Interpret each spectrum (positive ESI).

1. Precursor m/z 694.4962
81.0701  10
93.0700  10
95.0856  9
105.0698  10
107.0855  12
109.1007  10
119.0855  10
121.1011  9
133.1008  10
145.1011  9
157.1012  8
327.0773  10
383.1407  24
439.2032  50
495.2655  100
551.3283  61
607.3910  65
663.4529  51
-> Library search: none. Formula candidates: C43H69NO4P+ (score 0.13, explains 100%). Mass differences fit CH5N to 663.4529. Small ions: 157.1012 C12H13+, 145.1011 C11H13+, 119.0855 C9H11+, 109.1007 C8H13+, 107.0855 C8H11+, 105.0698 C8H9+, 95.0856 C7H11+, 93.0700 C7H9+, 81.0701 C6H9+. tR 11.2 min.

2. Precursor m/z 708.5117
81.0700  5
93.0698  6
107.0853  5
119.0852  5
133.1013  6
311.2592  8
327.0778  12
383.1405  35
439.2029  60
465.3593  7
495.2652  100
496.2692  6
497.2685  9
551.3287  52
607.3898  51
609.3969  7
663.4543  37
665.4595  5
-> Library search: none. Formula: undetermined. Mass differences fit C2H7N to 663.4543. Small ions: 119.0852 C9H11+, 107.0853 C8H11+, 93.0698 C7H9+, 81.0700 C6H9+. tR 11.2 min.

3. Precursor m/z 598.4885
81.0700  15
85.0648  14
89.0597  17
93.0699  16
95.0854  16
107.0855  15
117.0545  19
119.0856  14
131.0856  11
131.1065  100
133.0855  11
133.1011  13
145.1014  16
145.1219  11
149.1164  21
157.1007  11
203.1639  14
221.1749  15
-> Best ion formula, uncertain: C31H68NO9+. This spectrum alone may not be enough to confirm it. (p = 0.61). tR 11.1 min.
Candidates for C31H64O9 [M+NH4]+, with the chance of each: CCCCCCCCCCCCCCCOCCOCCOCCOCCOCCOCCOCCOCCO 23%; CC(C)CCCC(C)CCCC(C)CCOCCOCCOCCOCCOCCOCCOCCOCCO 3%; other 74%
Peaks: 81.0700 = C6H9+; 85.0648 = C5H9O+; 93.0699 = C7H9+; 95.0854 = C7H11+; 107.0855 = C8H11+; 117.0545 = C5H9O3+; 119.0856 = C9H11+; 131.0856 = C10H11+; 131.1065 = C7H15O2+; 145.1014 = C11H13+; 145.1219 = C8H17O2+; 149.1164 = C7H17O3+; 157.1007 = C12H13+; 203.1639 = C11H23O3+; 221.1749 = C11H25O4+

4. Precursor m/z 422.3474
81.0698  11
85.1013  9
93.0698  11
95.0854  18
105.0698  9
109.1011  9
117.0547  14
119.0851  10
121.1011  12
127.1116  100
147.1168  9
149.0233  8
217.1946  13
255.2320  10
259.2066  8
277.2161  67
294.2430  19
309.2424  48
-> Best ion formula, uncertain: C22H48NO6+. A better scan would help confirm this. (p = 0.72). tR 11.1 min.
Peaks: 81.0698 = C6H9+; 85.1013 = C6H13+; 93.0698 = C7H9+; 95.0854 = C7H11+; 105.0698 = C8H9+; 109.1011 = C8H13+; 117.0547 = C5H9O3+; 119.0851 = C9H11+; 127.1116 = C8H15O+; 147.1168 = C11H15+; 217.1946 = C16H25+; 309.2424 = C19H33O3+

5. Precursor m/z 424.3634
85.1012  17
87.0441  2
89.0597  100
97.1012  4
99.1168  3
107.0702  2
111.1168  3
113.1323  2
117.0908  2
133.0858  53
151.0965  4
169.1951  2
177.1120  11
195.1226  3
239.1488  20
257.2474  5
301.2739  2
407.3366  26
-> [M+NH4]+ of C22H46O6; a weak lead is Laureth-5, CCCCCCCCCCCCOCCOCCOCCOCCOCCO or something close to it. (p = 0.54). tR 10.9 min.
Candidates for C22H46O6 [M+NH4]+, with the chance of each: Laureth-5, CCCCCCCCCCCCOCCOCCOCCOCCOCCO 54%; other 46%
Peaks: 85.1012 = C6H13+; 239.1488 = C10H23O6+; 407.3366 = C22H47O6+ (NH3 lost)

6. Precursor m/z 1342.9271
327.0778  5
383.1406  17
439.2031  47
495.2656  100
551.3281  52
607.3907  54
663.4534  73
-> Best ion formula, uncertain: C84H130NO8P2+. This ion alone may not settle the call. Much of the strong signal is not assigned to this ion. tR 11.1 min.

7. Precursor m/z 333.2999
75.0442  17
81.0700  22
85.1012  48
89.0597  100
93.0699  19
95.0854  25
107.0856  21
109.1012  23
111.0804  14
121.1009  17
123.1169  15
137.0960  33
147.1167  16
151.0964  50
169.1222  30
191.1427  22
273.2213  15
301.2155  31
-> [M+H]+ of C19H40O4; a weak lead is 2-[2-(2-tridecoxyethoxy)ethoxy]ethanol, CCCCCCCCCCCCCOCCOCCOCCO or something close to it. A better scan would help confirm this. (p = 0.50). tR 11.0 min.
Candidates for C19H40O4 [M+H]+, with the chance of each: 2-[2-(2-tridecoxyethoxy)ethoxy]ethanol, CCCCCCCCCCCCCOCCOCCOCCO 16%; other 84%
Peaks: 75.0442 = C3H7O2+; 81.0700 = C6H9+; 85.1012 = C6H13+; 93.0699 = C7H9+; 95.0854 = C7H11+; 107.0856 = C8H11+; 109.1012 = C8H13+; 111.0804 = C7H11O+; 123.1169 = C9H15+; 137.0960 = C9H13O+; 147.1167 = C11H15+; 151.0964 = C6H15O4+; 169.1222 = C10H17O2+

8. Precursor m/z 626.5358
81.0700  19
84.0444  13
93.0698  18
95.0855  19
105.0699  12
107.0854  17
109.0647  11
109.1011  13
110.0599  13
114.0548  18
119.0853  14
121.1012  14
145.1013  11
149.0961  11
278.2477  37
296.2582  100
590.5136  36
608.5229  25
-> A weak lead: Cer 37:2;O5, C37H71NO6, [M+H]+. (p = 0.52). tR 11.0 min.
Peaks: 81.0700 = C6H9+; 84.0444 = C4H6NO+; 93.0698 = C7H9+; 95.0855 = C7H11+; 105.0699 = C8H9+; 107.0854 = C8H11+; 109.0647 = C7H9O+; 109.1011 = C8H13+; 110.0599 = C6H8NO+; 114.0548 = C5H8NO2+; 119.0853 = C9H11+; 145.1013 = C11H13+; 149.0961 = C10H13O+; 278.2477 = C18H32NO+; 296.2582 = C18H34NO2+; 590.5136 = C37H68NO4+ (2 H2O lost); 608.5229 = C37H70NO5+ (H2O lost)

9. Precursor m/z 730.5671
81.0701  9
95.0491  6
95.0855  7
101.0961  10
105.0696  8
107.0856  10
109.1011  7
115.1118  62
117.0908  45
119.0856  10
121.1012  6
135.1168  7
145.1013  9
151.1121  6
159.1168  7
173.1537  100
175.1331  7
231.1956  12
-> C37H80NO12+; most likely C37H76O12 as [M+NH4]+. No structure assigned. (p = 0.85). tR 11.1 min.
Candidates for C37H76O12 [M+NH4]+, with the chance of each: CCCCOCC(C)OCC(C)OCC(C)OCC(C)OCC(C)OCC(C)OCC(C)OCC(C)OCC(C)OCC(C)OCC(C)O 38%; CCCCOC(C)COC(C)COC(C)COC(C)COC(C)COC(C)COC(C)COC(C)COC(C)COC(C)COC(C)CO 13%; CCCCOCCCOCCCOCCCOCCCOCCCOCCCOCCCOCCCOCCCOCCCOCCCO 3%; other 46%
Peaks: 81.0701 = C6H9+; 95.0491 = C6H7O+; 95.0855 = C7H11+; 101.0961 = C6H13O+; 105.0696 = C8H9+; 107.0856 = C8H11+; 109.1011 = C8H13+; 115.1118 = C7H15O+; 117.0908 = C6H13O2+; 119.0856 = C9H11+; 135.1168 = C10H15+; 145.1013 = C11H13+; 151.1121 = C10H15O+; 159.1168 = C12H15+; 173.1537 = C10H21O2+; 175.1331 = C9H19O3+; 231.1956 = C13H27O3+

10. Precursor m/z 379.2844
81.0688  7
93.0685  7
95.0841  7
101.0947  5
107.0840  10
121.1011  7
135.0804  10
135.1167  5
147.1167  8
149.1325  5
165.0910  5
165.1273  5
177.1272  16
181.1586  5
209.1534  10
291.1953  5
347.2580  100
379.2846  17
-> C23H39O4+; most likely C23H38O4 as [M+H]+. No structure assigned. (p = 0.85). tR 10.9 min.
Peaks: 135.0804 = C9H11O+; 135.1167 = C10H15+; 147.1167 = C11H15+; 149.1325 = C11H17+; 165.0910 = C10H13O2+; 165.1273 = C11H17O+; 177.1272 = C12H17O+; 181.1586 = C12H21O+; 209.1534 = C13H21O2+; 291.1953 = C18H27O3+ (C5H12O lost); 347.2580 = C22H35O3+ (CH4O lost); 379.2846 = precursor

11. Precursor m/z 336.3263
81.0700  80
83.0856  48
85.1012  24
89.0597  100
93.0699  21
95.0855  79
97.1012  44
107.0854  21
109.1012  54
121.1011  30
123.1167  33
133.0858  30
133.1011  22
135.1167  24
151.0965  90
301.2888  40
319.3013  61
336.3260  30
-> Best ion formula, uncertain: C22H42NO+. (p = 0.87). tR 11.0 min.
Peaks: 81.0700 = C6H9+; 83.0856 = C6H11+; 85.1012 = C6H13+; 93.0699 = C7H9+; 95.0855 = C7H11+; 97.1012 = C7H13+; 107.0854 = C8H11+; 109.1012 = C8H13+; 123.1167 = C9H15+; 135.1167 = C10H15+; 301.2888 = C22H37+ (H2O + NH3 lost); 336.3260 = precursor

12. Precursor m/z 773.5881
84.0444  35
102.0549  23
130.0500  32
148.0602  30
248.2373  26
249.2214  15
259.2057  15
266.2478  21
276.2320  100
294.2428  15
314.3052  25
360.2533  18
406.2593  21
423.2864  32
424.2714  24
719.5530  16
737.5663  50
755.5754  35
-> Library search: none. Formula: undetermined. Mass differences fit H2O to 755.5754, 2 H2O to 737.5663. Small ions: 148.0602 C5H10NO4+, 130.0500 C5H8NO3+, 102.0549 C4H8NO2+, 84.0444 C4H6NO+. Commonly read as 84.0444 (glutamate or glutamine fragment), though other structures fit. tR 11.2 min.

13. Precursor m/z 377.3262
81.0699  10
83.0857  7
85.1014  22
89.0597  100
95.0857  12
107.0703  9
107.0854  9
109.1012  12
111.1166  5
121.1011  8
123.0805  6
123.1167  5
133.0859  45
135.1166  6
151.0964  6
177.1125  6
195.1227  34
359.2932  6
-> [M+H]+ of C21H44O5; a weak lead is 2-[2-[2-(2-tridecoxyethoxy)ethoxy]ethoxy]ethanol, CCCCCCCCCCCCCOCCOCCOCCOCCO or something close to it. Likely class: Organooxygen compounds. (p = 0.60). tR 11.2 min.
Candidates for C21H44O5 [M+H]+, with the chance of each: 2-[2-[2-(2-tridecoxyethoxy)ethoxy]ethoxy]ethanol, CCCCCCCCCCCCCOCCOCCOCCOCCO 60%; other 40%
Peaks: 81.0699 = C6H9+; 83.0857 = C6H11+; 85.1014 = C6H13+; 95.0857 = C7H11+; 107.0703 = C4H11O3+; 107.0854 = C8H11+; 109.1012 = C8H13+; 111.1166 = C8H15+; 123.0805 = C8H11O+; 123.1167 = C9H15+; 135.1166 = C10H15+; 151.0964 = C6H15O4+; 195.1227 = C8H19O5+

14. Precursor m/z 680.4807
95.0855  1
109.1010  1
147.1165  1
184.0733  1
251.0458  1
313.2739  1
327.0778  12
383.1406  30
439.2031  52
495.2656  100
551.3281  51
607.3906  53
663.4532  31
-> Likely Tris(2,4-di-tert-butylphenyl)phosphate, CC(C)(C)c1ccc(OP(=O)(Oc2ccc(C(C)(C)C)cc2C(C)(C)C)Oc2ccc(C(C)(C)C)cc2C(C)(C)C)c(C(C)(C)C)c1 (C42H63O4P, [M+NH4]+). (p = 0.84). tR 10.9 min.
Candidates for C42H63O4P [M+NH4]+, with the chance of each: Tris(2,4-di-tert-butylphenyl)phosphate, CC(C)(C)c1ccc(OP(=O)(Oc2ccc(C(C)(C)C)cc2C(C)(C)C)Oc2ccc(C(C)(C)C)cc2C(C)(C)C)c(C(C)(C)C)c1 84%; other 16%
Peaks: 327.0778 = C18H16O4P+; 383.1406 = C22H24O4P+; 439.2031 = C26H32O4P+; 495.2656 = C30H40O4P+; 551.3281 = C34H48O4P+; 607.3906 = C38H56O4P+ (C4H11N lost); 663.4532 = C42H64O4P+ (NH3 lost)

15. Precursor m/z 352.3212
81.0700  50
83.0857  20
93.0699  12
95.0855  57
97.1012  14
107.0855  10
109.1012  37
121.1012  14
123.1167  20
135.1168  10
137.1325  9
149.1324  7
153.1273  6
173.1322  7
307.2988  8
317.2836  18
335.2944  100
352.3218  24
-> A weak lead: FA 22:3, C22H38O2, [M+NH4]+. (p = 0.55). tR 11.0 min.
Peaks: 81.0700 = C6H9+; 83.0857 = C6H11+; 93.0699 = C7H9+; 95.0855 = C7H11+; 97.1012 = C7H13+; 107.0855 = C8H11+; 109.1012 = C8H13+; 123.1167 = C9H15+; 135.1168 = C10H15+; 137.1325 = C10H17+; 149.1324 = C11H17+; 153.1273 = C10H17O+; 173.1322 = C13H17+; 307.2988 = C21H39O+ (CH3NO lost); 317.2836 = C22H37O+ (H2O + NH3 lost); 335.2944 = C22H39O2+ (NH3 lost); 352.3218 = precursor

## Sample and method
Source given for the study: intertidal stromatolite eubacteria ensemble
MS platform: Q Exactive
Setting: stromatolite barrage pool
Site: S8
Method: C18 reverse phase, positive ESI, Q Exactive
Material: pool water (dissolved organic matter)
Dataset: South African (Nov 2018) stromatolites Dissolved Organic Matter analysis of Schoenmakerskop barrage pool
